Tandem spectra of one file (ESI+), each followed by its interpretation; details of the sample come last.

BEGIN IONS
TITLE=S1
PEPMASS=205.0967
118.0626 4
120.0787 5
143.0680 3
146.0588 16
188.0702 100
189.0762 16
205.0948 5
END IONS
Losses from the precursor: NH3 to 188.0702. Main product ions: 188.0702 C11H10NO2+, 146.0588 C9H8NO+. [M+H]+ of C11H12N2O2, probably Tryptophan, NC(Cc1c[nH]c2ccccc12)C(=O)O. Class: Indoles and derivatives. Estimated probability 0.81. RT = 0.8 min.
Candidates for C11H12N2O2 [M+H]+, with the chance of each: Tryptophan, NC(Cc1c[nH]c2ccccc12)C(=O)O, p=0.81; none of these, p=0.19

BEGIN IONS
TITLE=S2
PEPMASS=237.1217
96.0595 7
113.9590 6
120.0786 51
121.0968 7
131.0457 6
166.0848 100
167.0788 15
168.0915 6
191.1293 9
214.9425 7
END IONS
C12H17N2O3+; most likely C12H16N2O3 as [M+H]+. No structure assigned. This scan alone may not settle the call. Estimated probability 0.91. RT = 0.9 min.
Candidates for C12H16N2O3 [M+H]+, with the chance of each: Ala-phe, CC(N)C(=O)NC(Cc1ccccc1)C(=O)O, p=0.20; beta-Ala-Phe, NCCC(=O)NC(Cc1ccccc1)C(=O)O, p=0.05; none of these, p=0.75

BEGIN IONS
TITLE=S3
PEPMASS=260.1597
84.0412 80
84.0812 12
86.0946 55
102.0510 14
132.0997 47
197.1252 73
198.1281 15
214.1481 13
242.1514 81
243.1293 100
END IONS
The ion is C11H22N3O4+. This scan alone may not settle the call. RT = 0.6 min

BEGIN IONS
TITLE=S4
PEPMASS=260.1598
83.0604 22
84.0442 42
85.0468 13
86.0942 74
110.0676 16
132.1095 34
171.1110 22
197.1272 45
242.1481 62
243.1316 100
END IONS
Losses from the precursor: NH3 to 243.1316, H2O to 242.1481. Fragment formulas: 243.1316 C11H19N2O4+, 242.1481 C11H20N3O3+, 197.1272 C10H17N2O2+, 171.1110 C8H15N2O2+, 84.0442 C4H6NO+, 83.0604 C4H7N2+. C11H22N3O4+; most likely C11H21N3O4 as [M+H]+. No structure assigned. Estimated probability 0.82. RT = 0.6 min.
Candidates, with the chance of each: Leucyl-Gamma-glutamate, CC(C)CC(N)C(=O)NC(=O)CCC(N)C(=O)O as [M+H]+, p=0.07; Pyroglutamylleucine, CC(C)CC(NC(=O)C1CCC(=O)N1)C(=O)O as [M+NH4]+, p=0.06; CC(C)CC(NC(=O)CCC(N)C(N)=O)C(=O)O as [M+H]+ (in silico), p=0.05; none of these, p=0.82

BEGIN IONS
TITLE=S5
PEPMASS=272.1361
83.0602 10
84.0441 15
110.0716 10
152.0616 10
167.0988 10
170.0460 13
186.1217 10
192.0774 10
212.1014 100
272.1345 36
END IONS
Small ions: 84.0441 C4H6NO+, 83.0602 C4H7N2+. No formula scored well. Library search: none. RT = 0.7 min

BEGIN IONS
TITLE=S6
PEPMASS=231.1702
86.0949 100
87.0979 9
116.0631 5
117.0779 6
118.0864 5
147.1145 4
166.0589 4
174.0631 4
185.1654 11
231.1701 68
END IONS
Losses from the precursor: CH2O2 to 185.1654. C11H23N2O3+; most likely C11H22N2O3 as [M+H]+. No structure assigned. This scan alone may not settle the call. Estimated probability 0.85. RT = 0.8 min

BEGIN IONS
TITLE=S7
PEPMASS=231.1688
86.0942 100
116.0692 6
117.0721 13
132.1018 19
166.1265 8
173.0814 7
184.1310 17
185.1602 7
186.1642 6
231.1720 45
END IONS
The ion is C11H23N2O3+. This scan alone may not settle the call. Some main peaks are unassigned, so the spectrum may be mixed. RT = 0.9 min

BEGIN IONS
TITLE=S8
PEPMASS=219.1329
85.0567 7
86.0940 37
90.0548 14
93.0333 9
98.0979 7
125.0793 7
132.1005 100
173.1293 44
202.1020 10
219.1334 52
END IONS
C9H19N2O4+; most likely C9H18N2O4 as [M+H]+. No structure assigned. Class: Carboxylic acids and derivatives. This scan alone may not settle the call. Estimated probability 0.81. RT = 0.6 min.
Candidates for C9H18N2O4 [M+H]+, with the chance of each: CC(C)CC(NC(=O)C(O)CN)C(=O)O, p=0.18; Serylleucine, CC(C)CC(NC(=O)C(N)CO)C(=O)O, p=0.17; Ser-Ile, CCC(C)C(NC(=O)C(N)CO)C(=O)O, p=0.03; none of these, p=0.62

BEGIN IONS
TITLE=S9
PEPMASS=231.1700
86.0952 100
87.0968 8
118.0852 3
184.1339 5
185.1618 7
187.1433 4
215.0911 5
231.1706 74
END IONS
C11H23N2O3+; most likely C11H22N2O3 as [M+H]+. No structure assigned. Class: Carboxylic acids and derivatives. This scan alone may not settle the call. Estimated probability 0.93. RT = 0.7 min.
Candidates for C11H22N2O3 [M+H]+, with the chance of each: CCCCNCC(=O)NC(C(=O)O)C(C)C, p=0.30; Leucylvaline, CC(C)CC(N)C(=O)NC(C(=O)O)C(C)C, p=0.11; H-Ile-Val-OH, CCC(C)C(N)C(=O)NC(C(=O)O)C(C)C, p=0.06; Valylleucine, CC(C)CC(NC(=O)C(N)C(C)C)C(=O)O, p=0.04; none of these, p=0.49

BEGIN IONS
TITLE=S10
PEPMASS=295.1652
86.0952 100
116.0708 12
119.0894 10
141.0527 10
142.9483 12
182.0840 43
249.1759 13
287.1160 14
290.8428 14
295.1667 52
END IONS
Small ions: 116.0708 C5H10NO2+, 86.0952 C5H12N+. No formula scored well. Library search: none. RT = 1.2 min

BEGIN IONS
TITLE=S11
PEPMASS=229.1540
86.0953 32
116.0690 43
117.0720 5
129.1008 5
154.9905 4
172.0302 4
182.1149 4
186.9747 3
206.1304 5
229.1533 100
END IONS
C11H21N2O3+; most likely C11H20N2O3 as [M+H]+. No structure assigned. This scan alone may not settle the call. Estimated probability 0.93. RT = 1.0 min.
Candidates for C11H20N2O3 [M+H]+, with the chance of each: H-Ile-Pro-OH, CCC(C)C(N)C(=O)N1CCCC1C(=O)O, p=0.09; Leucylproline, CC(C)CC(N)C(=O)N1CCCC1C(=O)O, p=0.07; none of these, p=0.84

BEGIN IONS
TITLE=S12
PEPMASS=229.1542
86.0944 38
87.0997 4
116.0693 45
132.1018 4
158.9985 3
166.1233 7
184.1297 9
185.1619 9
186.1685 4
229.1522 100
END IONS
The ion is C11H21N2O3+. This scan alone may not settle the call. RT = 0.8 min

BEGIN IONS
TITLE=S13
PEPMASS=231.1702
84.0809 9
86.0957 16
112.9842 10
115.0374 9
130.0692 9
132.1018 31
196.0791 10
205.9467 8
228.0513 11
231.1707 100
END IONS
C11H23N2O3+; most likely C11H22N2O3 as [M+H]+. No structure assigned. RT = 1.1 min

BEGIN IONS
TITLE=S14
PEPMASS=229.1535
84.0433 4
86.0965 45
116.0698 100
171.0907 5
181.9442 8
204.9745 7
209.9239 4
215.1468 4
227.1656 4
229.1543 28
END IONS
C11H21N2O3+; most likely C11H20N2O3 as [M+H]+. No structure assigned. Class: Carboxylic acids and derivatives. This scan alone may not settle the call. Estimated probability 0.93. RT = 1.0 min.
Candidates for C11H20N2O3 [M+H]+, with the chance of each: H-Ile-Pro-OH, CCC(C)C(N)C(=O)N1CCCC1C(=O)O, p=0.17; Leucylproline, CC(C)CC(N)C(=O)N1CCCC1C(=O)O, p=0.13; none of these, p=0.70

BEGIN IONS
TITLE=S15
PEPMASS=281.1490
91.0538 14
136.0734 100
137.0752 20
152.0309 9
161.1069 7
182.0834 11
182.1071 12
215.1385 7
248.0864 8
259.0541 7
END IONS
Peaks explained: 215.1385 C10H19N2O3+, 161.1069 C10H13N2+, 136.0734 C8H10NO+, 91.0538 C7H7+. Tentatively Tyrosyl-Valine, CC(C)C(NC(=O)C(N)Cc1ccc(O)cc1)C(=O)O or a related isomer (C14H20N2O4, [M+H]+). Estimated probability 0.56. RT = 0.6 min.
Candidates for C14H20N2O4 [M+H]+, with the chance of each: Tyrosyl-Valine, CC(C)C(NC(=O)C(N)Cc1ccc(O)cc1)C(=O)O, p=0.10; Val-Tyr, CC(C)C(N)C(=O)NC(Cc1ccc(O)cc1)C(=O)O, p=0.03; none of these, p=0.87

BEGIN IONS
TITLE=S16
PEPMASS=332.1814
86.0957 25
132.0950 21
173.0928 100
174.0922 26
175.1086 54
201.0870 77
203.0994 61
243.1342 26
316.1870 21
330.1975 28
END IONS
Ion formula probably C14H26N3O6+. This scan alone may not settle the call. RT = 1.1 min

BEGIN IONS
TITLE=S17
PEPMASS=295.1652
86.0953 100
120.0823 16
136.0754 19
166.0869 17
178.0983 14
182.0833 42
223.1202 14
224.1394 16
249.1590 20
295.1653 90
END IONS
Losses from the precursor: CH2O2 to 249.1590. Tentatively H-Leu-Tyr-OH, CC(C)CC(N)C(=O)NC(Cc1ccc(O)cc1)C(=O)O or a related isomer (C15H22N2O4, [M+H]+). Class: Carboxylic acids and derivatives. This scan alone may not settle the call. Estimated probability 0.61. RT = 1.2 min.
Candidates for C15H22N2O4 [M+H]+, with the chance of each: H-Leu-Tyr-OH, CC(C)CC(N)C(=O)NC(Cc1ccc(O)cc1)C(=O)O, p=0.61; Ile-Tyr, CCC(C)C(N)C(=O)NC(Cc1ccc(O)cc1)C(=O)O, p=0.10; none of these, p=0.29

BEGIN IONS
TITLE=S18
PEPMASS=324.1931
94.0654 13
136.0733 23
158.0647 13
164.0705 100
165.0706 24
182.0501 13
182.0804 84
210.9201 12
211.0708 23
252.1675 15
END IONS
Assigned ions: 211.0708 C9H11N2O4+, 182.0804 C9H12NO3+, 164.0705 C9H10NO2+. Ion formula probably C16H26N3O4+. Estimated probability 0.76. RT = 1.1 min

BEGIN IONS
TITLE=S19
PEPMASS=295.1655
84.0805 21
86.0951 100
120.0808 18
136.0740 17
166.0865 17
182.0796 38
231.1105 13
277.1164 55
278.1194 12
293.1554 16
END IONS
Peaks explained: 231.1105 C13H15N2O2+, 182.0796 C9H12NO3+, 136.0740 C8H10NO+, 120.0808 C8H10N+, 86.0951 C5H12N+, 84.0805 C5H10N+. C15H23N2O4+; most likely C15H22N2O4 as [M+H]+. No structure assigned. Estimated probability 0.77. RT = 1.1 min.
Candidates for C15H22N2O4 [M+H]+, with the chance of each: H-Leu-Tyr-OH, CC(C)CC(N)C(=O)NC(Cc1ccc(O)cc1)C(=O)O, p=0.14; Ile-Tyr, CCC(C)C(N)C(=O)NC(Cc1ccc(O)cc1)C(=O)O, p=0.06; none of these, p=0.80

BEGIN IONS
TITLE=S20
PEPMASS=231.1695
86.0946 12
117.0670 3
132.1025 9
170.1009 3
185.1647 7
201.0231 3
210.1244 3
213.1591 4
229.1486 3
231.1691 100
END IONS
Losses from the precursor: H2O to 213.1591, CH2O2 to 185.1647. Assigned ions: 213.1591 C11H21N2O2+, 185.1647 C10H21N2O+, 86.0946 C5H12N+. C11H23N2O3+; most likely C11H22N2O3 as [M+H]+. No structure assigned. RT = 1.1 min

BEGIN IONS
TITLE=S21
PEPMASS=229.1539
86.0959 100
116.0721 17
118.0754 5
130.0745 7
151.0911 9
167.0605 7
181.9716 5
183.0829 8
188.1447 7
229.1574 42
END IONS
C11H21N2O3+; most likely C11H20N2O3 as [M+H]+. No structure assigned. Class: Carboxylic acids and derivatives. This scan alone may not settle the call. Estimated probability 0.93. RT = 0.7 min.
Candidates for C11H20N2O3 [M+H]+, with the chance of each: H-Ile-Pro-OH, CCC(C)C(N)C(=O)N1CCCC1C(=O)O, p=0.17; Leucylproline, CC(C)CC(N)C(=O)N1CCCC1C(=O)O, p=0.13; none of these, p=0.70

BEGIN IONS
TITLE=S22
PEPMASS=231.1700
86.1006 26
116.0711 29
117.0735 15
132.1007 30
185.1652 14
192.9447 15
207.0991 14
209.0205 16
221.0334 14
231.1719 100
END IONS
Losses from the precursor: CH2O2 to 185.1652. Small ions: 116.0711 C5H10NO2+. No formula scored well. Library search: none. RT = 1.1 min

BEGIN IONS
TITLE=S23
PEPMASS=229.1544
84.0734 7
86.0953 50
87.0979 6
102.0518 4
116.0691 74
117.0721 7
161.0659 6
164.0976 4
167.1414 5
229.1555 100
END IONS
Small ions: 116.0691 C5H10NO2+, 86.0953 C5H12N+. Ranked ion formulas (unconfirmed): C11H21N2O3+ (score 0.25, explains 37%). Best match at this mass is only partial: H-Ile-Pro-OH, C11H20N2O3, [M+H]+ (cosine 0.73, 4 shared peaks). RT = 1.0 min

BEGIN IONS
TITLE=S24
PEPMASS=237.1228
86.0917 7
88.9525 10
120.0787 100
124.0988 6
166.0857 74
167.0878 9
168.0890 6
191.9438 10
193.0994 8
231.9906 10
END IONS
C12H17N2O3+; most likely C12H16N2O3 as [M+H]+. No structure assigned. This scan alone may not settle the call. Estimated probability 0.92. RT = 1.0 min.
Candidates for C12H16N2O3 [M+H]+, with the chance of each: Ala-phe, CC(N)C(=O)NC(Cc1ccccc1)C(=O)O, p=0.23; beta-Ala-Phe, NCCC(=O)NC(Cc1ccccc1)C(=O)O, p=0.05; none of these, p=0.72

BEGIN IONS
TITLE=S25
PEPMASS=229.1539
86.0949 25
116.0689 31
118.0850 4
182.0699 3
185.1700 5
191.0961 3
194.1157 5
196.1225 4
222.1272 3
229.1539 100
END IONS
Losses from the precursor: H2O + NH3 to 194.1157. Peaks explained: 194.1157 C11H16NO2+, 118.0850 C5H12NO2+, 116.0689 C5H10NO2+, 86.0949 C5H12N+. C11H21N2O3+; most likely C11H20N2O3 as [M+H]+. No structure assigned. Class: Carboxylic acids and derivatives. Estimated probability 0.87. RT = 0.8 min.
Candidates for C11H20N2O3 [M+H]+, with the chance of each: H-Ile-Pro-OH, CCC(C)C(N)C(=O)N1CCCC1C(=O)O, p=0.13; Leucylproline, CC(C)CC(N)C(=O)N1CCCC1C(=O)O, p=0.09; none of these, p=0.78

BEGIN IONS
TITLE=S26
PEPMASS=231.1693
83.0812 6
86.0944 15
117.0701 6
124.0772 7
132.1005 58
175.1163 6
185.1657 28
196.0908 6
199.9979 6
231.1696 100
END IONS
Fragment formulas: 132.1005 C6H14NO2+, 117.0701 C9H9+. C11H23N2O3+; most likely C11H22N2O3 as [M+H]+. No structure assigned. RT = 1.1 min

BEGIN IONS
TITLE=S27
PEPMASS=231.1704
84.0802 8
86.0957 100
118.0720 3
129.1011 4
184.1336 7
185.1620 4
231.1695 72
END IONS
Main product ions: 129.1011 C6H13N2O+, 86.0957 C5H12N+, 84.0802 C5H10N+. Tentatively H-Ile-Val-OH, CCC(C)C(N)C(=O)NC(C(=O)O)C(C)C or a related isomer (C11H22N2O3, [M+H]+). Estimated probability 0.53. RT = 0.7 min.
Candidates for C11H22N2O3 [M+H]+, with the chance of each: H-Ile-Val-OH, CCC(C)C(N)C(=O)NC(C(=O)O)C(C)C, p=0.48; Leucylvaline, CC(C)CC(N)C(=O)NC(C(=O)O)C(C)C, p=0.06; none of these, p=0.46

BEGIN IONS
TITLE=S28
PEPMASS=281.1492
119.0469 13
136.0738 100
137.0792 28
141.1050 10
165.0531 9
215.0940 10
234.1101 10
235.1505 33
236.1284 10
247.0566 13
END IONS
Losses from the precursor: CH3NO to 236.1284. Fragment formulas: 236.1284 C13H18NO3+, 234.1101 C13H16NO3+, 165.0531 C9H9O3+, 136.0738 C8H10NO+. C14H21N2O4+; most likely C14H20N2O4 as [M+H]+. No structure assigned. Estimated probability 0.78. RT = 0.6 min

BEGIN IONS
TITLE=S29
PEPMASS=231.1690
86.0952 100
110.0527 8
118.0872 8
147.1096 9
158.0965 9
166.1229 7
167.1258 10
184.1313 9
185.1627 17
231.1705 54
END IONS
Losses from the precursor: CH2O2 to 185.1627. [M+H]+ of C11H22N2O3; probably ValylIsoleucine, CCC(C)C(NC(=O)C(N)C(C)C)C(=O)O or a near isomer. This scan alone may not settle the call. Estimated probability 0.72. RT = 0.9 min

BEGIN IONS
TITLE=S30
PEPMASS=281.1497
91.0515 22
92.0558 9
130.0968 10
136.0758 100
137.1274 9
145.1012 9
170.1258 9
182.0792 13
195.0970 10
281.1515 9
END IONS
Fragment formulas: 182.0792 C9H12NO3+, 145.1012 C11H13+, 136.0758 C8H10NO+. Ion formula probably C14H21N2O4+. Estimated probability 0.58. RT = 0.6 min

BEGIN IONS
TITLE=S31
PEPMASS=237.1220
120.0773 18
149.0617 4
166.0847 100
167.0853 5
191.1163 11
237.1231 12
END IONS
Losses from the precursor: CH2O2 to 191.1163. C12H17N2O3+; most likely C12H16N2O3 as [M+H]+. No structure assigned. This scan alone may not settle the call. Estimated probability 0.81. RT = 0.9 min

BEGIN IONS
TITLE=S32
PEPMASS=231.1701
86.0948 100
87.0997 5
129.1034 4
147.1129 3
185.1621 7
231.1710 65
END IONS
Ranked ion formulas (unconfirmed): C11H23N2O3+ (score 0.71, explains 48%). The first would be C11H22N2O3 as [M+H]+. If C11H23N2O3+: fragment formulas: 185.1621 C10H21N2O+, 86.0948 C5H12N+. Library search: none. RT = 0.7 min

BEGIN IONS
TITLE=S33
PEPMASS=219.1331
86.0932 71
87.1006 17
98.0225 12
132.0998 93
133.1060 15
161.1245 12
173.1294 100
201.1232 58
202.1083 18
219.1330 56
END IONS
Losses from the precursor: H2O to 201.1232. The ion is C9H19N2O4+. This scan alone may not settle the call. RT = 0.6 min

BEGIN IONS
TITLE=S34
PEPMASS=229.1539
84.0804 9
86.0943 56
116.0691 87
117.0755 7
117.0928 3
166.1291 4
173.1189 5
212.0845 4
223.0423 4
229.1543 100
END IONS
C11H21N2O3+; most likely C11H20N2O3 as [M+H]+. No structure assigned. This scan alone may not settle the call. Estimated probability 0.88. RT = 1.0 min.
Candidates for C11H20N2O3 [M+H]+, with the chance of each: H-Ile-Pro-OH, CCC(C)C(N)C(=O)N1CCCC1C(=O)O, p=0.13; Leucylproline, CC(C)CC(N)C(=O)N1CCCC1C(=O)O, p=0.06; none of these, p=0.81

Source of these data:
Organism or sample type: Homo sapiens
MS platform: maXis
Sample: clinical group: healthy; method: reverse phase C18, ESI positive, maXis II; extract: methanol-water (1:1); material: feces
Dataset: twin study
Accession: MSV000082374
